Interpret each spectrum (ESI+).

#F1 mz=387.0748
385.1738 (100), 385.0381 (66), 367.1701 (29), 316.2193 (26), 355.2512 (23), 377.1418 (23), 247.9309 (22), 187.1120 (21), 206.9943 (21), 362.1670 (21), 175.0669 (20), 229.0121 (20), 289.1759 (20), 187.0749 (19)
No confident formula. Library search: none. Retention time: 3.5 min.

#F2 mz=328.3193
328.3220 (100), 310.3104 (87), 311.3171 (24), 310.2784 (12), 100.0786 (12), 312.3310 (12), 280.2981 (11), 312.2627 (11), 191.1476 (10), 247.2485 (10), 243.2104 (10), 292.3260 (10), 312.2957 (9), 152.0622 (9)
Ion formula C20H42NO2+; adduct and structure open. This scan alone may not settle the call. Retention time: 6.0 min.

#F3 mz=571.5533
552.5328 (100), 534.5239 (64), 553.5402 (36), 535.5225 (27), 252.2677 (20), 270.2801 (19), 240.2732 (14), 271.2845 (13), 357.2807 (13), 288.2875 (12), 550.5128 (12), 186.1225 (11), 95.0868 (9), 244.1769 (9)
Low-mass fragments fit 95.0868 C7H11+. No confident formula. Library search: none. Retention time: 8.6 min.

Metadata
Sample origin: Homo sapiens
Mass spectrometer: impact
Time: day 24
Material: feces
Method: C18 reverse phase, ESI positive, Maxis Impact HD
Extract: ethanol-water (9:1)
Clinical group: healthy
Study: Malawi Legume Study
Repository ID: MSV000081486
